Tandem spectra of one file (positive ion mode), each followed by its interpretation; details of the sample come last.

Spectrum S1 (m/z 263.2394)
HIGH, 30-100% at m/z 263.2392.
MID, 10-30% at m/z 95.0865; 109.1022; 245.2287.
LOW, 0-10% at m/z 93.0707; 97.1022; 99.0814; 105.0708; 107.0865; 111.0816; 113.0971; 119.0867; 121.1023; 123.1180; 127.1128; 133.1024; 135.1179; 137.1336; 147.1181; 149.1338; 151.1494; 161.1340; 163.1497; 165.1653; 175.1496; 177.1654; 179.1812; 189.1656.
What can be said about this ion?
Likely the lipid FA 18:2 (C18H32O2, [M+H-H2O]+). Confidence 0.72. Observed at 690 s.
Peak assignments: m/z 263.2392 precursor; m/z 245.2287 C18H29+ loss of H2O; m/z 189.1656 C14H21+ loss of C4H10O; m/z 179.1812 C13H23+ loss of C5H8O; m/z 177.1654 C13H21+ loss of C5H10O; m/z 175.1496 C13H19+ loss of C5H12O; m/z 165.1653 C12H21+ loss of C6H10O; m/z 163.1497 C12H19+; m/z 161.1340 C12H17+; m/z 151.1494 C11H19+; m/z 149.1338 C11H17+; m/z 147.1181 C11H15+; m/z 137.1336 C10H17+; m/z 135.1179 C10H15+; m/z 133.1024 C10H13+; m/z 127.1128 C8H15O+; m/z 123.1180 C9H15+; m/z 121.1023 C9H13+; m/z 119.0867 C9H11+; m/z 113.0971 C7H13O+; m/z 111.0816 C7H11O+; m/z 109.1022 C8H13+; m/z 107.0865 C8H11+; m/z 105.0708 C8H9+; m/z 99.0814 C6H11O+; m/z 97.1022 C7H13+; m/z 95.0865 C7H11+; m/z 93.0707 C7H9+

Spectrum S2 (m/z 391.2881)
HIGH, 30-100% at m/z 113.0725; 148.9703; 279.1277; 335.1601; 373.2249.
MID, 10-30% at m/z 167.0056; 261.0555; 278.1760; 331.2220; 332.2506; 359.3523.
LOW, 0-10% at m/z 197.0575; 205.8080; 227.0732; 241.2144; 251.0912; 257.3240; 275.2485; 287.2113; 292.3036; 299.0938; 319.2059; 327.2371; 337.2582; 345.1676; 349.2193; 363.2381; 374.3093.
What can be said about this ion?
The ion is C24H39O4+. This scan alone may not settle the call. Some main peaks are unassigned, so the spectrum may be mixed. Observed at 759 s.

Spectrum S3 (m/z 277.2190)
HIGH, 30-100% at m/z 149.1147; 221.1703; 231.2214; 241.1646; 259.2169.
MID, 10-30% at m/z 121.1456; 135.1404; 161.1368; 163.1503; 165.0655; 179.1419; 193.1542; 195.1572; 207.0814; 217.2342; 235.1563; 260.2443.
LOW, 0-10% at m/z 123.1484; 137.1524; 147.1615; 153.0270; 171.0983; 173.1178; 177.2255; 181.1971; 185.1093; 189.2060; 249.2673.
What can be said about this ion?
Best ion formula, uncertain: C18H29O2+. This scan alone may not settle the call. Some main peaks are unassigned, so the spectrum may be mixed. Observed at 762 s.

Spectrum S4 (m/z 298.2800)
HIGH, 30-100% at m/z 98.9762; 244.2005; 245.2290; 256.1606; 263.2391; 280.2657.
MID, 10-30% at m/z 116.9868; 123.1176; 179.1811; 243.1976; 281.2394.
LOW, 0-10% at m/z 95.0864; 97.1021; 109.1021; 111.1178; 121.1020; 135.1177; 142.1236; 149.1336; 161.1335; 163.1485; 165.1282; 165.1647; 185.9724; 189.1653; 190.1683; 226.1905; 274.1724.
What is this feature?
Low-mass fragments fit 97.1021 C7H13+, 95.0864 C7H11+. Observed at 712 s.

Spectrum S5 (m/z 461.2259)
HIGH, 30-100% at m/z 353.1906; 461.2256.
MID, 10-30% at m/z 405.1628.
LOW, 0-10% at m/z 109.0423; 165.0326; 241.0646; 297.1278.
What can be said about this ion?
Mass differences fit C4H8 to 405.1628. Formula candidates: C22H39O6P2+ 0.41. Observed at 731 s.

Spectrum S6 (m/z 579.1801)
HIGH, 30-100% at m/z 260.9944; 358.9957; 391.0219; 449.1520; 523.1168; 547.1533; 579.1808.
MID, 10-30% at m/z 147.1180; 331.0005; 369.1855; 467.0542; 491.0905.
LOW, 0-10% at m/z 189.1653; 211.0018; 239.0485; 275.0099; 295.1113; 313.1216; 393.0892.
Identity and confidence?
Mass differences fit CH4O to 547.1533, C4H8 to 523.1168. Low-mass fragments fit 147.1180 C11H15+. Formula candidates: C29H33NaO9P+ 0.13; C24H37O12P2+ 0.13. Observed at 699 s.

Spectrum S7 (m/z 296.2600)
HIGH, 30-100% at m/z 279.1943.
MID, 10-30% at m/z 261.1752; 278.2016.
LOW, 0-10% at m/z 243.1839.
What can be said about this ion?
The ion is C18H34NO2+. This scan alone may not settle the call. Some main peaks are unassigned, so the spectrum may be mixed. Observed at 716 s.

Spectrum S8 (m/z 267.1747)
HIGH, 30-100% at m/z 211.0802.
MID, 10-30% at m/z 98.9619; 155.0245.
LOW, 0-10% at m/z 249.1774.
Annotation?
Best ion formula, uncertain: C12H28O4P+. This scan alone may not settle the call. Some main peaks are unassigned, so the spectrum may be mixed. Observed at 768 s.

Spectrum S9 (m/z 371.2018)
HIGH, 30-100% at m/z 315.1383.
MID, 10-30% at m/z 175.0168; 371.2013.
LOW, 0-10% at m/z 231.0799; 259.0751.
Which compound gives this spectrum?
Mass differences fit C4H8 to 315.1383. Formula candidates: C19H32O5P+ 0.19. Observed at 761 s.

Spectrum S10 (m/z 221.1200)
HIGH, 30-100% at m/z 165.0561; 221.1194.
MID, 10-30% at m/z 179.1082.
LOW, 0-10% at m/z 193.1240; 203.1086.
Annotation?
Likely formula C13H16O3 ([M+H]+, ion C13H17O3+). Confidence 0.80. Observed at 730 s.
Peak assignments: m/z 221.1194 precursor; m/z 203.1086 C13H15O2+ loss of H2O; m/z 193.1240 C12H17O2+ loss of CO; m/z 179.1082 C11H15O2+ loss of C2H2O; m/z 165.0561 C9H9O3+ loss of C4H8

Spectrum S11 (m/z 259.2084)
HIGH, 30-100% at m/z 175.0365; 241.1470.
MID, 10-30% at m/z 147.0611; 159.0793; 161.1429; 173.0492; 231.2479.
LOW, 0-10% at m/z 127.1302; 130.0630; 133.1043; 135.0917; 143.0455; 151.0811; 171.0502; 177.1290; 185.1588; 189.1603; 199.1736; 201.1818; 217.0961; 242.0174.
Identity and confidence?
Best ion formula, uncertain: C18H27O+. This scan alone may not settle the call. Some main peaks are unassigned, so the spectrum may be mixed. Observed at 760 s.

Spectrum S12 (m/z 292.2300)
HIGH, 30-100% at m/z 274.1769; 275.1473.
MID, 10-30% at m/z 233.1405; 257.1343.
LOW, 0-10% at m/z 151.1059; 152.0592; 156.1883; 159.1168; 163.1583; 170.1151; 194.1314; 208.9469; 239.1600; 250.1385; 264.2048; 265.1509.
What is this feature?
Best ion formula, uncertain: C18H30NO2+. Some main peaks are unassigned, so the spectrum may be mixed. Observed at 745 s.

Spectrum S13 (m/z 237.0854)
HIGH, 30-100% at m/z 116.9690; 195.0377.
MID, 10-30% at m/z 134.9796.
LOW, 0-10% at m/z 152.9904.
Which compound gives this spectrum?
Reads as calcium adduct ion (CaC8H21O3S+). Confidence 0.93. Observed at 716 s.

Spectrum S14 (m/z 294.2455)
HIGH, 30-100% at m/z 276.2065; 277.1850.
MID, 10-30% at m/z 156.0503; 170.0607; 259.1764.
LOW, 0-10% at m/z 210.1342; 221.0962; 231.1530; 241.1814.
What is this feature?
The ion is C18H32NO2+. This scan alone may not settle the call. Some main peaks are unassigned, so the spectrum may be mixed. Observed at 724 s.

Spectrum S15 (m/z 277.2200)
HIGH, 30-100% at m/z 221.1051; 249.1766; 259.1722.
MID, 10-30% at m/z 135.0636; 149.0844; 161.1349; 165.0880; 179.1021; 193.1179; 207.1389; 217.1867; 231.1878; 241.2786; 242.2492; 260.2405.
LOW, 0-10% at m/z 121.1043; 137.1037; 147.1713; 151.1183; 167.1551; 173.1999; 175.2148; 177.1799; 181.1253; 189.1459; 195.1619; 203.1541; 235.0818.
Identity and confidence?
Best ion formula, uncertain: C18H29O2+. This scan alone may not settle the call. Some main peaks are unassigned, so the spectrum may be mixed. Observed at 702 s.

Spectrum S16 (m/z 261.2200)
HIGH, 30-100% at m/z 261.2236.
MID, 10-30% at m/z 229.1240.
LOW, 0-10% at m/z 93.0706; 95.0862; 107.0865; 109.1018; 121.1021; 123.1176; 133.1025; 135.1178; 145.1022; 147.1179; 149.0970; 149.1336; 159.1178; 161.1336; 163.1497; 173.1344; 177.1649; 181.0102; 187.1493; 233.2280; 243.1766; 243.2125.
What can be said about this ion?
Low-mass fragments fit 95.0862 C7H11+. Observed at 720 s.

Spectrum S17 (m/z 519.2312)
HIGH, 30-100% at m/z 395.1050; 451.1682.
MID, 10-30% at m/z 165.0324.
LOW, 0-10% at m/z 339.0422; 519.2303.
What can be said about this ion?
Best ion formula, uncertain: C24H41O8P2+. Confidence 0.56. Observed at 705 s.
Peak assignments: m/z 519.2303 precursor; m/z 451.1682 C19H33O8P2+ loss of C5H8; m/z 395.1050 C15H25O8P2+; m/z 339.0422 C11H17O8P2+; m/z 165.0324 C5H10O4P+
Structure candidates for C24H40O8P2 [M+H]+, most likely first: 15% CC1(C)COP(=O)(Oc2cc(C(C)(C)C)c(OP3(=O)OCC(C)(C)CO3)cc2C(C)(C)C)OC1 (in silico); 85% none of these

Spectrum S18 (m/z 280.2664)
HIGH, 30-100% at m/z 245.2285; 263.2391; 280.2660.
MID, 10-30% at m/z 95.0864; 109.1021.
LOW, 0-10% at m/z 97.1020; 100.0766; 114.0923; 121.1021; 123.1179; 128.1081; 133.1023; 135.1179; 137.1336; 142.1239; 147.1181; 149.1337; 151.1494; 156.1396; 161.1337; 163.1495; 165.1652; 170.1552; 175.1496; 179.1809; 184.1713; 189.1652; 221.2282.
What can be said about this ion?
Likely formula C18H33NO ([M+H]+, ion C18H34NO+). Class: Fatty Acyls. Confidence 0.88. Observed at 746 s.
Peak assignments: m/z 280.2660 precursor; m/z 263.2391 C18H31O+ loss of NH3; m/z 245.2285 C18H29+ loss of H2O + NH3; m/z 221.2282 C16H29+ loss of C2H5NO; m/z 184.1713 C11H22NO+ loss of C7H12; m/z 179.1809 C13H23+; m/z 170.1552 C10H20NO+; m/z 165.1652 C12H21+; m/z 163.1495 C12H19+; m/z 156.1396 C9H18NO+; m/z 151.1494 C11H19+; m/z 149.1337 C11H17+; m/z 147.1181 C11H15+; m/z 142.1239 C8H16NO+; m/z 137.1336 C10H17+; m/z 135.1179 C10H15+; m/z 133.1023 C10H13+; m/z 128.1081 C7H14NO+; m/z 123.1179 C9H15+; m/z 121.1021 C9H13+; m/z 114.0923 C6H12NO+; m/z 109.1021 C8H13+; m/z 100.0766 C5H10NO+; m/z 97.1020 C7H13+; m/z 95.0864 C7H11+

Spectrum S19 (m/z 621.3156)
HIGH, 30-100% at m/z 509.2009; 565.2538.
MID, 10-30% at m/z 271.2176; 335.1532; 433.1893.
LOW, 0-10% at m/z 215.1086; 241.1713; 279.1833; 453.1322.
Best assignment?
Likely formula C33H50O7P2 ([M+H]+, ion C33H51O7P2+). Class: Benzene and substituted derivatives. This scan alone may not settle the call. Confidence 0.89. Observed at 708 s.
Peak assignments: m/z 565.2538 C29H43O7P2+ loss of C4H8
Structure candidates for C33H50O7P2 [M+H]+, most likely first: 29% CC(C)(C)c1ccc(OP2OCC3(CO2)COP(=O)(Oc2ccc(C(C)(C)C)cc2C(C)(C)C)OC3)c(C(C)(C)C)c1; 3% CC(C)(C)c1ccc(OP2(=O)OCC3(CO2)COP(=O)(c2ccc(C(C)(C)C)cc2C(C)(C)C)OC3)c(C(C)(C)C)c1 (in silico); 68% none of these

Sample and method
Species: Mus musculus
Mass spectrometer: LTQ Orbitrap Velos
Preparation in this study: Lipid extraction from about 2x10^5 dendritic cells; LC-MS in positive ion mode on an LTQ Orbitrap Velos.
Run details: treatment: West Nile virus wild type (WNV-NY); material: dendritic cells; method: lipidomics, positive mode, LTQ Orbitrap Velos; time: 24 h
Project: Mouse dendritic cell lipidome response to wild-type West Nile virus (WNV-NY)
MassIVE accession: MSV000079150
